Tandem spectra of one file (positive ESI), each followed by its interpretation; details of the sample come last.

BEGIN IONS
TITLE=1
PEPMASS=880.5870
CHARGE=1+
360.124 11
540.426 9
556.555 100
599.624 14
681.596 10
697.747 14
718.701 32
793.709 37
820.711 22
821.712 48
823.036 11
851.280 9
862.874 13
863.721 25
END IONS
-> Tentative composition C45H87NO13P+. A better scan would help confirm this. Much of the strong signal is not assigned to this ion. Retention time: 50.4 min.

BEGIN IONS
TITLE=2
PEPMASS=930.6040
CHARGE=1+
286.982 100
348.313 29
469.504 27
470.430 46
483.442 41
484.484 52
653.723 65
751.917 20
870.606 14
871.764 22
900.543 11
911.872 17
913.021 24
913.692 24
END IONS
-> Likely the lipid PI 40:5 (C49H85O13P, [M+NH4]+). Retention time: 50.6 min.

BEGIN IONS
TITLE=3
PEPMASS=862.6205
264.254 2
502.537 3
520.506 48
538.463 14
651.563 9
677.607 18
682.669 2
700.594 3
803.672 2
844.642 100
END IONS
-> Tentative composition C46H88NO13+. A better scan would help confirm this. Much of the strong signal is not assigned to this ion. Retention time: 50.6 min.

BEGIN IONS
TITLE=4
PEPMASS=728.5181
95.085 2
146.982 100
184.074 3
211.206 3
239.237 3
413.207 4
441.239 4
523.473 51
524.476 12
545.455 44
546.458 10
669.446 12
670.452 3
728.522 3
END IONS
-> C38H76NNaO8P+; most likely C38H76NO8P as [M+Na]+. No structure assigned. Retention time: 50.7 min.
Assigned peaks: 728.522 C38H76NNaO8P+ precursor; 669.446 C35H67NaO8P+; 441.239 C21H39NaO6P+; 146.982 C2H5NaO4P+

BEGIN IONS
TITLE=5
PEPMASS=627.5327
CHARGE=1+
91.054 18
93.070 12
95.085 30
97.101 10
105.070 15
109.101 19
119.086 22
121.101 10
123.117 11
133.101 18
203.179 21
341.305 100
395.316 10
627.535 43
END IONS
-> Tentative composition C41H71O4+. Retention time: 50.9 min.
Assigned peaks: 627.535 C41H71O4+ precursor; 395.316 C24H43O4+; 341.305 C21H41O3+; 203.179 C15H23+; 133.101 C10H13+; 123.117 C9H15+; 121.101 C9H13+; 119.086 C9H11+; 109.101 C8H13+; 105.070 C8H9+; 97.101 C7H13+; 95.085 C7H11+; 93.070 C7H9+; 91.054 C7H7+

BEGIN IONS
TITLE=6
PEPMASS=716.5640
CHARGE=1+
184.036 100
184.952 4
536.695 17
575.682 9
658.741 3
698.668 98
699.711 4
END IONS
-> Tentative composition C40H78NO9+. A better scan would help confirm this. Much of the strong signal is not assigned to this ion. Retention time: 50.9 min.

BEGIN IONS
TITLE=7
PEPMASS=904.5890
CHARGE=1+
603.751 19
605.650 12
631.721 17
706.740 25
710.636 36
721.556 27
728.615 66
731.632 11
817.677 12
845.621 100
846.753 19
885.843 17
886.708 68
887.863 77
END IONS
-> Tentative composition C47H87NO13P+. Retention time: 50.9 min.

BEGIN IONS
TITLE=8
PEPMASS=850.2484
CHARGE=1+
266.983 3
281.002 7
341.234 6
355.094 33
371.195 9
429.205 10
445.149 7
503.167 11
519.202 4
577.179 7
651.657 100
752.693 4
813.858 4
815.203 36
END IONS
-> Likely siloxane background ion. A better scan would help confirm this. Retention time: 51.0 min.

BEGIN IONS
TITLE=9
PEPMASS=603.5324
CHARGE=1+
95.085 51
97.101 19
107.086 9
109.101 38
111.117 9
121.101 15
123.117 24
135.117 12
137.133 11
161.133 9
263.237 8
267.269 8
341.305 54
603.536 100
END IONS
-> C39H71O4+; most likely C39H72O5 as [M+H-H2O]+. No structure assigned. Likely class: Glycerolipids. Retention time: 51.2 min.
Assigned peaks: 603.536 C39H71O4+ precursor; 341.305 C21H41O3+; 267.269 C18H35O+; 263.237 C18H31O+; 161.133 C12H17+; 137.133 C10H17+; 135.117 C10H15+; 123.117 C9H15+; 121.101 C9H13+; 111.117 C8H15+; 109.101 C8H13+; 107.086 C8H11+; 97.101 C7H13+; 95.085 C7H11+

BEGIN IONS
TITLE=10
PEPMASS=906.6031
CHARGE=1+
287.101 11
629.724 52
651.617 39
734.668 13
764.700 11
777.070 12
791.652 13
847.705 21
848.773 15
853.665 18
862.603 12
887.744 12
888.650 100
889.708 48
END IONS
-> Tentative composition C47H89NO13P+. A better scan would help confirm this. Much of the strong signal is not assigned to this ion. Retention time: 51.4 min.

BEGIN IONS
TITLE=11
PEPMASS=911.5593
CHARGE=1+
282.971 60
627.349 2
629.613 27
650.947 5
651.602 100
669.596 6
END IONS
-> Likely the lipid PI 38:3 (C47H85O13P, [M+Na]+). A better scan would help confirm this. Retention time: 51.4 min.

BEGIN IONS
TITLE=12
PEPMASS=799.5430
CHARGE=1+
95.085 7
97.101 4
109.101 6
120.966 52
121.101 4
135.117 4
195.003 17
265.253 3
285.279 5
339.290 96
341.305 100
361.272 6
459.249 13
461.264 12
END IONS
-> Tentative composition C42H81NaO10P+. Retention time: 51.4 min.
Assigned peaks: 461.264 C21H43NaO7P+; 459.249 C21H41NaO7P+; 361.272 C21H38NaO3+; 341.305 C21H41O3+; 339.290 C21H39O3+; 285.279 C18H37O2+; 195.003 C3H9NaO6P+; 109.101 C8H13+; 97.101 C7H13+; 95.085 C7H11+

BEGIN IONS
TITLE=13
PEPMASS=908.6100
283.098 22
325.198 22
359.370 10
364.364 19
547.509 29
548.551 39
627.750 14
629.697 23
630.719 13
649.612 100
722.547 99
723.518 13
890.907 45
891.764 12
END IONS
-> Tentative composition C47H89NO13P+. What was isolated is the M+2 isotope of that ion. Retention time: 51.6 min.

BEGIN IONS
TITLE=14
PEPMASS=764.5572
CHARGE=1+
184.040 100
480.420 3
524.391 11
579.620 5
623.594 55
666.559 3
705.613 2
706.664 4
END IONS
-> Tentative composition C44H79NO7P+. Another ion of the same compound would help confirm this. Retention time: 51.9 min.
Assigned peaks: 184.040 C11H6NO2+

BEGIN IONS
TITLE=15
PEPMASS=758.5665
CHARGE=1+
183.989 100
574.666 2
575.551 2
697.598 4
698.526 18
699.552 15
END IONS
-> The ion is C42H81NO8P+. Retention time: 51.9 min.

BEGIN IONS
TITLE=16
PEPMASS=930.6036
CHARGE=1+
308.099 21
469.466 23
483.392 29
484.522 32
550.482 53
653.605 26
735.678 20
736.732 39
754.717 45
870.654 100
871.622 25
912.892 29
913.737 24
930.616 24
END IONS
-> Tentative composition C49H89NO13P+. Much of the strong signal is not assigned to this ion. Retention time: 51.9 min.

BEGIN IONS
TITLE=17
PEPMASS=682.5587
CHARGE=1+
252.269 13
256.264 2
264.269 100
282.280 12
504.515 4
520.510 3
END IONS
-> Likely the lipid HexCer 34:1;O2 (C40H77NO8, [M+H-H2O]+). Retention time: 52.1 min.
Assigned peaks: 282.280 C18H36NO+; 264.269 C18H34N+; 252.269 C17H34N+

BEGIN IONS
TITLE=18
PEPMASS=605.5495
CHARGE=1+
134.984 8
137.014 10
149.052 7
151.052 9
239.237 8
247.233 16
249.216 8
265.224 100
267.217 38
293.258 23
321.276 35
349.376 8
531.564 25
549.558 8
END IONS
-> The ion is C39H73O4+. A better scan would help confirm this. Much of the strong signal is not assigned to this ion. Retention time: 52.5 min.

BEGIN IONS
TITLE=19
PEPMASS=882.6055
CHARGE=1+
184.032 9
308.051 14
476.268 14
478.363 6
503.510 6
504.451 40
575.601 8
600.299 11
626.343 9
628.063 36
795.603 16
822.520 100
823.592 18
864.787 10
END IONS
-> Tentative composition C45H89NO13P+. Another ion of the same compound would help confirm this. Retention time: 52.5 min.

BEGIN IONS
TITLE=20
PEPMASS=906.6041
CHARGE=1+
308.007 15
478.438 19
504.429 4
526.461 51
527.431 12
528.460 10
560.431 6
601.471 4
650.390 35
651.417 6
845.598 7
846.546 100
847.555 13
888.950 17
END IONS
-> Tentative composition C47H89NO13P+. A better scan would help confirm this. Retention time: 52.6 min.
Assigned peaks: 847.555 C44H82NO12P+•; 650.390 C28H61NO13P+; 560.431 C34H58NO5+; 527.431 C31H59O6+; 526.461 C35H60NO2+; 478.438 C27H61NO3P+; 308.007 C13H9O7P+•

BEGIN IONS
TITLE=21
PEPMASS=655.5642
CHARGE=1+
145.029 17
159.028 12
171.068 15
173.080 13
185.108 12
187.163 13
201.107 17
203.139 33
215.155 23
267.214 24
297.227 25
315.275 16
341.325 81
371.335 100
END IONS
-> The ion is C43H75O4+. A better scan would help confirm this. Much of the strong signal is not assigned to this ion. Retention time: 52.6 min.

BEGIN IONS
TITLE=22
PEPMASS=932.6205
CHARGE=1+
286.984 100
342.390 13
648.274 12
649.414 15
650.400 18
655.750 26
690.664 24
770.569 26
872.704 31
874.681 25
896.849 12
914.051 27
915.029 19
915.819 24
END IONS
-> Tentative composition C49H91NO13P+. A better scan would help confirm this. Retention time: 52.6 min.

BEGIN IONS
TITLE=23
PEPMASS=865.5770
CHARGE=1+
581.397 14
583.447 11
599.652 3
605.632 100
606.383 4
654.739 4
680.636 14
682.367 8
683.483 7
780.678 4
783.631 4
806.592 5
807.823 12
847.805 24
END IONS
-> Tentative composition C45H86O13P+. Another ion of the same compound would help confirm this. Much of the strong signal is not assigned to this ion. Retention time: 52.8 min.

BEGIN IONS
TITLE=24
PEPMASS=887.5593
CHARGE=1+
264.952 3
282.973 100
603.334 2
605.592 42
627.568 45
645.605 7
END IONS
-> Tentative composition C45H85NaO13P+. A better scan would help confirm this. Retention time: 52.9 min.

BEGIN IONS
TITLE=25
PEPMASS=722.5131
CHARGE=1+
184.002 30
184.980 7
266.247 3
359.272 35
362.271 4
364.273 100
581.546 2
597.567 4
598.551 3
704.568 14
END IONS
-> Tentative composition C41H73NO7P+. A better scan would help confirm this. Retention time: 53.0 min.
Assigned peaks: 359.272 C20H40O3P+

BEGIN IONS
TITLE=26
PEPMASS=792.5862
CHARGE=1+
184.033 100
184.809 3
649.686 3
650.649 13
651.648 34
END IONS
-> Tentative composition C46H83NO7P+. Much of the strong signal is not assigned to this ion. Retention time: 53.0 min.

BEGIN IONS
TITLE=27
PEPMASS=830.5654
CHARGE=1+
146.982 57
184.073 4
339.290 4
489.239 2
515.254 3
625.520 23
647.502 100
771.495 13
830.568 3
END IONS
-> C46H82NNaO8P+; most likely C46H82NO8P as [M+Na]+. No structure assigned. Likely class: Glycerophospholipids. Retention time: 53.0 min.
Assigned peaks: 830.568 C46H82NNaO8P+ precursor; 771.495 C43H73NaO8P+; 146.982 C2H5NaO4P+

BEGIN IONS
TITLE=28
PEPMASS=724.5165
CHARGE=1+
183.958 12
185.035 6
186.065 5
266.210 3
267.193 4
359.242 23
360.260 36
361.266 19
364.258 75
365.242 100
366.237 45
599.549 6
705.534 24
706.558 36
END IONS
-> Tentative composition C41H73NO7P+. What was isolated is the M+2 isotope of that ion. Retention time: 53.1 min.

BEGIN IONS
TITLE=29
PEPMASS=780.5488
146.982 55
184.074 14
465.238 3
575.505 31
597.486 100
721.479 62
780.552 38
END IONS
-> C42H80NNaO8P+; most likely C42H80NO8P as [M+Na]+. No structure assigned. Retention time: 53.2 min.
Assigned peaks: 780.552 C42H80NNaO8P+ precursor; 721.479 C39H71NaO8P+; 575.505 C37H67O4+; 146.982 C2H5NaO4P+

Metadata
Species: Homo sapiens
Instrument: LTQ Orbitrap Velos
Preparation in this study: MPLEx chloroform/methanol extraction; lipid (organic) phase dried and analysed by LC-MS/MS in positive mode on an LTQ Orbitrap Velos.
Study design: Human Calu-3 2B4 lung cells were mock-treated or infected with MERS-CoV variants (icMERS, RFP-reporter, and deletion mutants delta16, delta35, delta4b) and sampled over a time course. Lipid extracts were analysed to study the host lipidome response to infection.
Treatment: MERS-CoV delta4b mutant infection
Material: Calu-3 2B4 cells
Method: lipidomics, positive mode
Time: 12 hours
Project: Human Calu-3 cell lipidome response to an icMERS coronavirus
